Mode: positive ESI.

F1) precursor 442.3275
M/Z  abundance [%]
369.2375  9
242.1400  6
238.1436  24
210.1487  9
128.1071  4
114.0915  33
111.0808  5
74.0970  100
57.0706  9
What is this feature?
Best ion formula, uncertain: C23H44N3O5+. Another ion of the same compound would help confirm this. tR 4.7 min.
Assigned peaks: 242.1400 C12H20NO4+ | 238.1436 C13H20NO3+ | 210.1487 C12H20NO2+ | 128.1071 C7H14NO+ | 114.0915 C6H12NO+ | 111.0808 C7H11O+ | 74.0970 C4H12N+ | 57.0706 C4H9+

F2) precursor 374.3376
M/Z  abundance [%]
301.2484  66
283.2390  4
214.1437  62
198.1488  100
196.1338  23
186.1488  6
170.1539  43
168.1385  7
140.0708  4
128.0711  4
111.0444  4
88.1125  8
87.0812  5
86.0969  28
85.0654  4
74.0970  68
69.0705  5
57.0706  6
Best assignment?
Small ions: 170.1539 C10H20NO+, 168.1385 C10H18NO+, 88.1125 C5H14N+, 86.0969 C5H12N+, 74.0970 C4H12N+, 69.0705 C5H9+. Formula candidates: C20H44N3O3+ (79% of fragment height). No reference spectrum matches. tR 4.9 min.

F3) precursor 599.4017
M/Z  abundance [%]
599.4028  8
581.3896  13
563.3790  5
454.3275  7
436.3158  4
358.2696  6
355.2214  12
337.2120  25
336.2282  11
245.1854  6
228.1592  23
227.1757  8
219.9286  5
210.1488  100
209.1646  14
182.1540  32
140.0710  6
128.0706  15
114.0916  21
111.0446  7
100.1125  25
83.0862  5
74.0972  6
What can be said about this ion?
Tentatively O=C(O)CCCCCNC(=O)CCCCCNC(=O)CCCCCNC(=O)CCCCCNC(=O)CCCCC(=O)O or a related isomer (C30H54N4O8, [M+H]+). Class: Fatty Acyls. tR 4.8 min.
Chance of each structure for C30H54N4O8 [M+H]+: 0.13 O=C(O)CCCCCNC(=O)CCCCCNC(=O)CCCCCNC(=O)CCCCCNC(=O)CCCCC(=O)O | 0.87 not listed
Assigned peaks: 599.4028 C30H55N4O8+ precursor | 454.3275 C24H44N3O5+ | 337.2120 C18H29N2O4+ | 336.2282 C18H30N3O3+ | 228.1592 C12H22NO3+ | 227.1757 C12H23N2O2+ | 210.1488 C12H20NO2+ | 209.1646 C12H21N2O+ | 182.1540 C11H20NO+ | 140.0710 C7H10NO2+ | 128.0706 C6H10NO2+ | 114.0916 C6H12NO+ | 111.0446 C6H7O2+ | 100.1125 C6H14N+ | 83.0862 C6H11+ | 74.0972 C4H12N+

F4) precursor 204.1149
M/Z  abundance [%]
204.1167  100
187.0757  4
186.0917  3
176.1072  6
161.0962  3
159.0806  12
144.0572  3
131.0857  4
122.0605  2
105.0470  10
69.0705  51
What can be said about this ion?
Best ion formula, uncertain: C10H19ClNO+. A better scan would help confirm this. tR 4.7 min.
Chance of each structure for C10H18ClNO [M+H]+: 0.06 C=CCCC(=O)NCCCCCCl (in silico) | 0.04 CC(C)=CC(=O)NCCCCCCl (in silico) | 0.90 not listed
Assigned peaks: 204.1167 C10H19ClNO+ precursor | 144.0572 C7H11ClN+ | 105.0470 C5H10Cl+ | 69.0705 C5H9+

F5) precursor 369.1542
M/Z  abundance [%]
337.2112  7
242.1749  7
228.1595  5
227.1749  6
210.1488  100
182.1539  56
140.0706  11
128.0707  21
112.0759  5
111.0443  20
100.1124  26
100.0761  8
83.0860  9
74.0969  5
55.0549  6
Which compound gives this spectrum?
Best ion formula, uncertain: C18H25O8+. A better scan would help confirm this. Much of the strong signal is not assigned to this ion. tR 4.7 min.

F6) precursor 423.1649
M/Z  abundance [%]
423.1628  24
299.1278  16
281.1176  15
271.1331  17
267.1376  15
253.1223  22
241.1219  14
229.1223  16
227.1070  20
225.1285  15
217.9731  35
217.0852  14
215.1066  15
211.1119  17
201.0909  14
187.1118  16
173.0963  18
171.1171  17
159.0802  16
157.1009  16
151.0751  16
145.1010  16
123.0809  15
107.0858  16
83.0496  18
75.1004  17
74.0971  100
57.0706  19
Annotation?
Best ion formula, uncertain: C21H27O9+. tR 4.9 min.
Assigned peaks: 423.1628 C21H27O9+ precursor | 299.1278 C18H19O4+ | 281.1176 C18H17O3+ | 271.1331 C17H19O3+ | 253.1223 C17H17O2+ | 241.1219 C16H17O2+ | 229.1223 C15H17O2+ | 227.1070 C15H15O2+ | 225.1285 C16H17O+ | 215.1066 C14H15O2+ | 211.1119 C15H15O+ | 201.0909 C13H13O2+ | 187.1118 C13H15O+ | 173.0963 C12H13O+ | 171.1171 C13H15+ | 159.0802 C11H11O+ | 157.1009 C12H13+ | 151.0751 C9H11O2+ | 145.1010 C11H13+ | 123.0809 C8H11O+ | 107.0858 C8H11+ | 83.0496 C5H7O+ | 57.0706 C4H9+

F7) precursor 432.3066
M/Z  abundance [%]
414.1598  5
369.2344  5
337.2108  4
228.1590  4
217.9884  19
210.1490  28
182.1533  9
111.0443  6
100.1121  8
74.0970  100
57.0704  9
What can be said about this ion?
Best ion formula, uncertain: C21H42N3O6+. A better scan would help confirm this. tR 4.8 min.
Assigned peaks: 228.1590 C12H22NO3+ | 210.1490 C12H20NO2+ | 111.0443 C6H7O2+ | 100.1121 C6H14N+ | 74.0970 C4H12N+ | 57.0704 C4H9+

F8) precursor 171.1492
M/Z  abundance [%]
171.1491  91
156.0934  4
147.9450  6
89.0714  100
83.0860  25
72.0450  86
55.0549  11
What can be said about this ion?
Likely formula C9H18N2O ([M+H]+, ion C9H19N2O+). tR 4.7 min.
Chance of each structure for C9H18N2O [M+H]+: 0.14 3-Cyclohexyl-1,1-dimethylurea, CN(C)C(=O)NC1CCCCC1 | 0.86 not listed
Assigned peaks: 171.1491 C9H19N2O+ precursor | 89.0714 C3H9N2O+ | 83.0860 C6H11+ | 72.0450 C3H6NO+ | 55.0549 C4H7+

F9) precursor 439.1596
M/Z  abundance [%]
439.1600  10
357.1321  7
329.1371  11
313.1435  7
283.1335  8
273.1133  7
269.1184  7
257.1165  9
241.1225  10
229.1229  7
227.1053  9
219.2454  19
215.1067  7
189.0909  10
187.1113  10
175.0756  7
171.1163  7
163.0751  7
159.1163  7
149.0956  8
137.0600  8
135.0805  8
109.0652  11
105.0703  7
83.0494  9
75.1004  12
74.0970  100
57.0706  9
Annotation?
Best ion formula, uncertain: C21H27O10+. A better scan would help confirm this. Much of the strong signal is not assigned to this ion. tR 4.7 min.

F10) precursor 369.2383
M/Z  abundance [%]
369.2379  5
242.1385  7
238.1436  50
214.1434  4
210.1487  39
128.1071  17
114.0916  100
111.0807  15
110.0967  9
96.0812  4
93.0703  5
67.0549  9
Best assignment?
Likely formula C19H32N2O5 ([M+H]+, ion C19H33N2O5+). tR 4.7 min.
Assigned peaks: 369.2379 C19H33N2O5+ precursor | 242.1385 C12H20NO4+ | 238.1436 C13H20NO3+ | 214.1434 C11H20NO3+ | 210.1487 C12H20NO2+ | 128.1071 C7H14NO+ | 114.0916 C6H12NO+ | 111.0807 C7H11O+ | 110.0967 C7H12N+ | 96.0812 C6H10N+ | 93.0703 C7H9+ | 67.0549 C5H7+

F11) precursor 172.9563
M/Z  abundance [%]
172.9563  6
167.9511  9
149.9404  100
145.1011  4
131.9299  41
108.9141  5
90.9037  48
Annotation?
Likely inorganic or metal-containing ion. tR 4.8 min.

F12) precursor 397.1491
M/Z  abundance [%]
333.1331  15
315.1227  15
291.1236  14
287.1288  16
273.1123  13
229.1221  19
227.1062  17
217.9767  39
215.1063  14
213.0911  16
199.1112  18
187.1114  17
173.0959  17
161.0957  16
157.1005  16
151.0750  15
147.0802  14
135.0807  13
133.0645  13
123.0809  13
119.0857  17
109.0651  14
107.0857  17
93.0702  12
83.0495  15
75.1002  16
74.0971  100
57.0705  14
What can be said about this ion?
Likely formula C19H24O9 ([M+H]+, ion C19H25O9+). tR 4.8 min.
Assigned peaks: 333.1331 C18H21O6+ | 315.1227 C18H19O5+ | 291.1236 C16H19O5+ | 287.1288 C17H19O4+ | 273.1123 C16H17O4+ | 229.1221 C15H17O2+ | 215.1063 C14H15O2+ | 213.0911 C14H13O2+ | 187.1114 C13H15O+ | 173.0959 C12H13O+ | 161.0957 C11H13O+ | 151.0750 C9H11O2+ | 147.0802 C10H11O+ | 135.0807 C9H11O+ | 133.0645 C9H9O+ | 123.0809 C8H11O+ | 119.0857 C9H11+ | 109.0651 C7H9O+ | 107.0857 C8H11+ | 93.0702 C7H9+ | 83.0495 C5H7O+ | 57.0705 C4H9+

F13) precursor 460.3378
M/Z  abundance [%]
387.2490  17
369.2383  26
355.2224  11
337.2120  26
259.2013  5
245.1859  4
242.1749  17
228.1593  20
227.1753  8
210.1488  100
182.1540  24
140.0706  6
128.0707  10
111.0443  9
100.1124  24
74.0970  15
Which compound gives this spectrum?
Likely formula C23H42N2O6 ([M+NH4]+, ion C23H46N3O6+). tR 4.7 min.
Assigned peaks: 387.2490 C19H35N2O6+ | 259.2013 C13H27N2O3+ | 245.1859 C12H25N2O3+ | 242.1749 C13H24NO3+ | 228.1593 C12H22NO3+ | 227.1753 C12H23N2O2+ | 210.1488 C12H20NO2+ | 182.1540 C11H20NO+ | 140.0706 C7H10NO2+ | 128.0707 C6H10NO2+ | 111.0443 C6H7O2+ | 100.1124 C6H14N+ | 74.0970 C4H12N+

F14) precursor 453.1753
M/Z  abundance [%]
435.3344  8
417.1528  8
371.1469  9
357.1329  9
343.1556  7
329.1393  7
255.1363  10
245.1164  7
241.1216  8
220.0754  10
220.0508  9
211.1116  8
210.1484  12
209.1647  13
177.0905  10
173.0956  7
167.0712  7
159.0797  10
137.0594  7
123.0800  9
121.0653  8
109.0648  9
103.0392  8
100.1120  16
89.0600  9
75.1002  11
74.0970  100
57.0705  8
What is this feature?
Best ion formula, uncertain: C22H29O10+. Another ion of the same compound would help confirm this. Much of the strong signal is not assigned to this ion. tR 4.8 min.

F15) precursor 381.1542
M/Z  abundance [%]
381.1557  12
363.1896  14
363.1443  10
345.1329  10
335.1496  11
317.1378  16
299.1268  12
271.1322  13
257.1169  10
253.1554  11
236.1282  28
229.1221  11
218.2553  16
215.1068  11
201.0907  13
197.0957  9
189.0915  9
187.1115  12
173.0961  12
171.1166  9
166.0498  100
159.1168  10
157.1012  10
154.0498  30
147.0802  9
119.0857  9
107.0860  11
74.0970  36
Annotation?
Composition C19H25O8+; not identified further. A better scan would help confirm this. Much of the strong signal is not assigned to this ion. tR 4.8 min.

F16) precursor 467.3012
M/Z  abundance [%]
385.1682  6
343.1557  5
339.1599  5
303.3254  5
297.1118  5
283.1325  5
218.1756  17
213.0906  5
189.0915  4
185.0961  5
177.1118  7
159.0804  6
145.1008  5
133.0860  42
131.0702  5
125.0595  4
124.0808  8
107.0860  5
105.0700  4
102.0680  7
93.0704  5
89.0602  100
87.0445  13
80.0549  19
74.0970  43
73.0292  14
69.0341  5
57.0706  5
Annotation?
Small ions: 159.0804 C11H11O+, 133.0860 C6H13O3+, 93.0704 C7H9+, 89.0602 C4H9O2+, 87.0445 C4H7O2+, 74.0970 C4H12N+. No formula scored well. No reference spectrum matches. tR 4.8 min.

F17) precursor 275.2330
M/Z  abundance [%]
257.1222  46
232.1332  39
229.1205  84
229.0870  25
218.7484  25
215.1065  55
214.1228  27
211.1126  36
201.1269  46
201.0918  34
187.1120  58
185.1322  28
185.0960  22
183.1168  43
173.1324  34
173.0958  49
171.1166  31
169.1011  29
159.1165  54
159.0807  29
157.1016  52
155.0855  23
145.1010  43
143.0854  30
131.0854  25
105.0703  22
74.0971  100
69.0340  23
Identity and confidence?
Small ions: 74.0971 C4H12N+, 69.0340 C4H5O+. No formula scored well. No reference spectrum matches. tR 4.8 min.

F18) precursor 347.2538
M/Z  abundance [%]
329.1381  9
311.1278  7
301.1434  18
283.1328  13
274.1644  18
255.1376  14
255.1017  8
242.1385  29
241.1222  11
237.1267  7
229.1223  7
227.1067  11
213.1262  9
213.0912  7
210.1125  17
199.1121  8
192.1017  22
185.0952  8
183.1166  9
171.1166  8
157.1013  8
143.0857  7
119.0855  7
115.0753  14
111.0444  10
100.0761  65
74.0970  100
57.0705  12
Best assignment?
Small ions: 143.0857 C11H11+, 119.0855 C9H11+, 115.0753 C6H11O2+, 111.0444 C6H7O2+, 100.0761 C5H10NO+, 74.0970 C4H12N+. Formula candidates: C17H35N2O5+ (34% of fragment height). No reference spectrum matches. tR 4.7 min.

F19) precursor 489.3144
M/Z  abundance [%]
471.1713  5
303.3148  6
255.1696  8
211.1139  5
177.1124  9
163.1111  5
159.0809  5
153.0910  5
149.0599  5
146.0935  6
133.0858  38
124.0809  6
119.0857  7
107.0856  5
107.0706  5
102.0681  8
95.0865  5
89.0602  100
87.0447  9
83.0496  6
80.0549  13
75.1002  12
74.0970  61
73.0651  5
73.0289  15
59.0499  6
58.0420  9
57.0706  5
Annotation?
Best ion formula, uncertain: C22H46N2NaO8+. Another ion of the same compound would help confirm this. tR 4.8 min.
Assigned peaks: 177.1124 C8H17O4+ | 159.0809 C11H11O+ | 153.0910 C9H13O2+ | 149.0599 C9H9O2+ | 133.0858 C6H13O3+ | 119.0857 C9H11+ | 107.0856 C8H11+ | 107.0706 C4H11O3+ | 95.0865 C7H11+ | 89.0602 C4H9O2+ | 87.0447 C4H7O2+ | 83.0496 C5H7O+ | 74.0970 C4H12N+ | 73.0651 C4H9O+ | 73.0289 C3H5O2+ | 59.0499 C3H7O+ | 57.0706 C4H9+

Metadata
Source given for the study: environmental samples
Instrument: Q Exactive
Sample metadata: setting: shipboard incubation experiment; method: LC-MS/MS positive mode, Q Exactive; material: seawater dissolved organic matter (PPL extract)
Dataset: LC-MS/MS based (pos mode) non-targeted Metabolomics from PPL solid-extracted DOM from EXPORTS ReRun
Tags: dom, EXPORTS, Marine Metabolomics
